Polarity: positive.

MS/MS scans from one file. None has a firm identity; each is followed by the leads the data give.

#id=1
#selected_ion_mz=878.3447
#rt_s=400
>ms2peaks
177.0542 / 100 = C10H9O3+
149.0597 / 34 = C9H9O2+
117.0340 / 26 = C8H5O+
524.5550 / 15
648.0929 / 15
163.0398 / 14 = C9H7O3+
$$$$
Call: C42H56NO19+; most likely C42H52O19 as [M+NH4]+. No structure assigned.

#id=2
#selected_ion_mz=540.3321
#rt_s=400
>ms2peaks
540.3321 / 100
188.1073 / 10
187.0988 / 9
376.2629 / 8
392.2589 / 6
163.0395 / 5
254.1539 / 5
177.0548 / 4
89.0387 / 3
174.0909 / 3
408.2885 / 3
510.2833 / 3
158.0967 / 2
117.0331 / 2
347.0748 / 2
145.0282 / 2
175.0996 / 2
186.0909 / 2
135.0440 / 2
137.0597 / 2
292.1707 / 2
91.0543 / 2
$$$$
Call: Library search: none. Formula candidates: C32H46NO6+ (82% of fragment height). Under C32H46NO6+: assigned ions: 408.2885 C27H38NO2+, 392.2589 C26H34NO2+, 376.2629 C26H34NO+, 254.1539 C17H20NO+, 188.1073 C12H14NO+, 186.0909 C12H12NO+, 177.0548 C10H9O3+, 174.0909 C11H12NO+, 163.0395 C9H7O3+, 158.0967 C11H12N+, 145.0282 C9H5O2+, 137.0597 C8H9O2+, 135.0440 C8H7O2+, 117.0331 C8H5O+, 91.0543 C7H7+, 89.0387 C7H5+.

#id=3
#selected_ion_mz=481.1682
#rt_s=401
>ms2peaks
481.1707 / 100 = precursor
319.1149 / 49 = C15H20NaO6+
318.1064 / 22 = C15H19NaO6+•
125.0309 / 18
70.9200 / 18
203.0137 / 17
209.1092 / 17
243.7621 / 17
$$$$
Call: C21H30NaO11+; most likely C21H30O11 as [M+Na]+. No structure assigned. Another ion of the same compound would help confirm this.

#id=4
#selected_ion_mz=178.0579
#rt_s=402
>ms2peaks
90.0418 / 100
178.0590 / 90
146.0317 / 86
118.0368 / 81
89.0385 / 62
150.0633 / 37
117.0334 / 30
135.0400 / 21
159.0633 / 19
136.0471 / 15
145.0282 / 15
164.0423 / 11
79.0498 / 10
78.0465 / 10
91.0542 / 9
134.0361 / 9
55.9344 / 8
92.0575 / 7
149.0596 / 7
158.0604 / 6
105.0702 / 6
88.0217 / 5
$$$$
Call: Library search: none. No formula scored well. Neutral losses: CO to 150.0633, CH4O to 146.0317, C2H2O to 136.0471, C2H4O2 to 118.0368. Small ions: 105.0702 C8H9+.

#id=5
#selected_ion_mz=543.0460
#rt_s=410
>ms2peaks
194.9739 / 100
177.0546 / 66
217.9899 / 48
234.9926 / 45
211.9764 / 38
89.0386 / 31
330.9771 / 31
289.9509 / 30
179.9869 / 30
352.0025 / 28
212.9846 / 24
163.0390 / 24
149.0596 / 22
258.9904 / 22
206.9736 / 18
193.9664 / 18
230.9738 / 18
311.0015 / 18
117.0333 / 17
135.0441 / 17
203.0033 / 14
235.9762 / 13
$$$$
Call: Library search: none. No formula scored well. Small ions: 89.0386 C7H5+.

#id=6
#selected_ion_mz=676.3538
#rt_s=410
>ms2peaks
171.1169 / 100 = C13H15+
156.0936 / 59 = C12H12+•
159.1165 / 59 = C12H15+
145.1013 / 55 = C11H13+
105.0700 / 50 = C8H9+
131.0851 / 50 = C10H11+
149.0598 / 50 = C9H9O2+
299.2035 / 50
233.1177 / 45 = C14H17O3+
96.0672 / 45
248.2600 / 42
142.0478 / 40
$$$$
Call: Ion formula probably C32H54NO14+.
Candidates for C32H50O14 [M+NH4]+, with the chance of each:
- 0.07 Virescenoside R2, C=CC1(C)C=C2C(=O)CC3C(C)(CC(O)C(O)C3(C)COC3OC(COC4OC(CO)C(O)C(O)C4O)C(O)C(O)C3O)C2CC1
- 0.07 C=CC1(C)CCC2=C(C1)C(=O)CC1C2(C)CC(O)C(OC2OC(COC3OC(CO)C(O)C(O)C3O)C(O)C(O)C2O)C1(C)CO
- 0.86 not listed

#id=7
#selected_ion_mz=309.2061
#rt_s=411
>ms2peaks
59.0491 / 100 = C3H7O+
95.0495 / 8 = C6H7O+
57.0335 / 7 = C3H5O+
67.0543 / 7 = C5H7+
117.0912 / 6 = C6H13O2+
81.0697 / 4
187.8452 / 3
147.9739 / 3
120.0426 / 3
97.0641 / 3
52.9453 / 3
$$$$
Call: Ion formula probably C18H29O4+. The call may need more than this one scan.

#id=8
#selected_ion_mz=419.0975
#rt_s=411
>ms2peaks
269.0797 / 100
254.0581 / 60 = C15H10O4+•
257.0808 / 46 = C15H13O4+
229.0867 / 31 = C14H13O3+
226.0630 / 25 = C14H10O3+•
337.0732 / 21
225.0563 / 15
294.0544 / 15
169.0659 / 14
197.0595 / 14 = C13H9O2+
242.0582 / 14 = C14H10O4+•
309.0762 / 14 = C18H13O5+
98.8730 / 13
61.9072 / 12
$$$$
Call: Ion formula C20H19O10+; adduct and structure open.

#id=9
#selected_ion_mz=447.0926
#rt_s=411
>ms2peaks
177.0547 / 100 = C10H9O3+
89.0386 / 44 = C7H5+
163.0390 / 36 = C9H7O3+
117.0334 / 25 = C8H5O+
135.0441 / 25 = C8H7O2+
149.0598 / 18 = C9H9O2+
63.0327 / 16
365.2653 / 15
$$$$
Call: Ion formula probably C21H19O11+. Another ion of the same compound would help confirm this.

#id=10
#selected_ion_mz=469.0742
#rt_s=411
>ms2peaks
177.0543 / 100 = C10H9O3+
89.0386 / 32 = C7H5+
149.0599 / 31 = C9H9O2+
117.0339 / 25 = C8H5O+
163.0388 / 16 = C9H7O3+
135.0445 / 15 = C8H7O2+
293.0282 / 14 = C13H9O8+
134.0362 / 10 = C8H6O2+•
253.3019 / 10
416.3204 / 9
454.6650 / 8
307.2921 / 8
$$$$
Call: Ion formula probably C21H18NaO11+. Another ion of the same compound would help confirm this.

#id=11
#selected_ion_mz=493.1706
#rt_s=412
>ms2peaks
177.0547 / 100 = C10H9O3+
89.0385 / 39 = C7H5+
163.0391 / 24 = C9H7O3+
136.0617 / 23
149.0600 / 22 = C9H9O2+
135.0442 / 17 = C8H7O2+
241.0086 / 17
117.0335 / 16 = C8H5O+
134.0363 / 9
239.0293 / 7
62.9816 / 5
297.0348 / 5
91.0545 / 5 = C7H7+
253.0462 / 4
145.0282 / 4
178.0581 / 4
169.0244 / 4
137.0645 / 3
78.0465 / 3
237.0157 / 3
321.0992 / 3
63.0225 / 3
$$$$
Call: C24H29O11+; most likely C24H28O11 as [M+H]+. No structure assigned.

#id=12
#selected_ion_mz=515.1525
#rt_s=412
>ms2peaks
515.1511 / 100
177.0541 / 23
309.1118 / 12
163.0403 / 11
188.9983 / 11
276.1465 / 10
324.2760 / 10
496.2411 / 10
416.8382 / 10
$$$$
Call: Ion formula C24H28NaO11+; adduct and structure open. Another ion of the same compound would help confirm this.

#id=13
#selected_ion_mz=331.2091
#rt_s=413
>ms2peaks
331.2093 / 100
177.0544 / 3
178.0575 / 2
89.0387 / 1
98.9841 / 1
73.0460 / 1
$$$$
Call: Ion formula C15H32NaO6+; adduct and structure open. Another ion of the same compound would help confirm this.

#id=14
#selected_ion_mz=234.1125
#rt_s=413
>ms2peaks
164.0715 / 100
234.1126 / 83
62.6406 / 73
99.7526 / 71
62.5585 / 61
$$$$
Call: Ion formula C13H16NO3+; adduct and structure open. Another ion of the same compound would help confirm this. Much of the strong signal is not assigned to this ion.

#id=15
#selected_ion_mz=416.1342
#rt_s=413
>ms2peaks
177.0547 / 100 = C10H9O3+
89.0386 / 33 = C7H5+
117.0333 / 19 = C8H5O+
149.0596 / 13 = C9H9O2+
213.9321 / 9
192.1476 / 7
$$$$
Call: Ion formula probably C21H22NO8+.

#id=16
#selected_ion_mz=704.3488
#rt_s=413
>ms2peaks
283.2066 / 100 = C20H27O+
301.2173 / 47
265.1950 / 44 = C20H25+
127.0391 / 39 = C6H7O3+
131.0861 / 39 = C10H11+
85.0286 / 36 = C4H5O2+
95.0853 / 33 = C7H11+
105.0706 / 31 = C8H9+
93.0701 / 28 = C7H9+
119.0855 / 25 = C9H11+
$$$$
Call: C33H54NO15+; most likely C33H50O15 as [M+NH4]+. No structure assigned.

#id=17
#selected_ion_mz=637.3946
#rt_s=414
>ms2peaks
73.0285 / 100 = C3H5O2+
271.2065 / 46 = C19H27O+
601.3738 / 42 = C35H53O8+ (loss of 2 H2O)
547.3260 / 40 = C31H47O8+ (loss of C4H10O2)
95.0855 / 35 = C7H11+
253.1948 / 33 = C19H25+
93.0696 / 25 = C7H9+
119.0857 / 25 = C9H11+
145.1008 / 25 = C11H13+
69.0339 / 23 = C4H5O+
195.8853 / 19
90.0181 / 19
444.1230 / 18
102.8556 / 18
$$$$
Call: Ion formula probably C35H57O10+.
Candidates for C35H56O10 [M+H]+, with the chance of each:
- 0.10 Cimiside A, CC1CC2OC3(OC2C(C)(C)O)C(O)C2(C)C4CCC5C(C)(C)C(OC6OCC(O)C(O)C6O)CCC56CC46CC(O)C2(C)C13
- 0.08 CC12CCC(C(C)(C)O)(OCC34CCC56CC57CCC(OC5OCC(O)C(O)C5O)C(C)(C)C7CCC6C3(C)C(O)C(O)C14)O2
- 0.05 CC(C)(O)C1OC23OC1CC(CO)C2C1(C)CCC24CC25CCC(OC2OCC(O)C(O)C2O)C(C)(C)C5CCC4C1(C)C3O
- 0.77 not listed

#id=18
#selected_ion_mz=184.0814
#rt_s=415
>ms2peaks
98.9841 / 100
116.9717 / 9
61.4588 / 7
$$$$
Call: [M+H]+ of C6H15O4P, probably Triethyl phosphate, CCOP(=O)(OCC)OCC. Class: Organic phosphoric acids and derivatives. The selected precursor is its M+1 isotope peak.

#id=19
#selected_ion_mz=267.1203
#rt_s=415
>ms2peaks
267.1207 / 100 = precursor
107.0856 / 5 = C8H11+
179.1063 / 5 = C11H15O2+ (loss of CH5NaO3)
79.0542 / 5 = C6H7+
105.0332 / 4 = C7H5O+
81.0699 / 4 = C6H9+
133.1008 / 4 = C10H13+
105.0701 / 4 = C8H9+
91.0540 / 4 = C7H7+
95.0493 / 4 = C6H7O+
119.0856 / 4 = C9H11+
67.0543 / 4 = C5H7+
52.8988 / 3
93.0698 / 3 = C7H9+
95.0856 / 3 = C7H11+
$$$$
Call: Ion formula probably C12H20NaO5+. Another ion of the same compound would help confirm this.

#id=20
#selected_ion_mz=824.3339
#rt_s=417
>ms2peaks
167.0712 / 100 = C9H11O3+
209.0814 / 90 = C11H13O4+
191.0707 / 79 = C11H11O3+
181.0493 / 76 = C9H9O4+
149.0606 / 48 = C9H9O2+
103.0541 / 38 = C8H7+
212.8220 / 34
240.1712 / 32
268.9175 / 32
$$$$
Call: Ion formula probably C39H54NO18+.
Candidates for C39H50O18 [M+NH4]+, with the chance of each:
- 0.17 COc1cc(C2OCC3C(c4cc(OC)c(OC(CO)C(O)c5cc(OC)c(OC6OC(CO)C(O)C(O)C6O)c(OC)c5)c(OC)c4)OCC23)cc(OC)c1O
- 0.83 not listed

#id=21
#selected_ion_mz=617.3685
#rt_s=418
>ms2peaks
73.0284 / 100 = C3H5O2+
83.0490 / 46 = C5H7O+
431.2964 / 46
69.0330 / 42 = C4H5O+
95.0853 / 42 = C7H11+
311.8137 / 42
532.9993 / 38
307.2464 / 35
281.1134 / 33
109.1014 / 32 = C8H13+
$$$$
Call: Ion formula probably C35H53O9+.
Candidates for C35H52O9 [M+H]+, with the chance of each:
- 0.43 CC1CC2(OC3CC4(C)C5=CCC6C(C)(C)C(OC7OCC(O)C(O)C7O)CCC67CC57CCC4(C)C13)OC(O)C1(C)OC21
- 0.57 not listed

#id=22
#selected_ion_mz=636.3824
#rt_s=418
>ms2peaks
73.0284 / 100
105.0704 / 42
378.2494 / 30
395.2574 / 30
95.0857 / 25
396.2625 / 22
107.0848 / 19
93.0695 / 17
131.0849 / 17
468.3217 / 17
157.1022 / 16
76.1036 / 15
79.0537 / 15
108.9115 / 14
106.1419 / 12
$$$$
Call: Ion formula C35H55O10+; adduct and structure open. The selected precursor is its M+1 isotope peak.
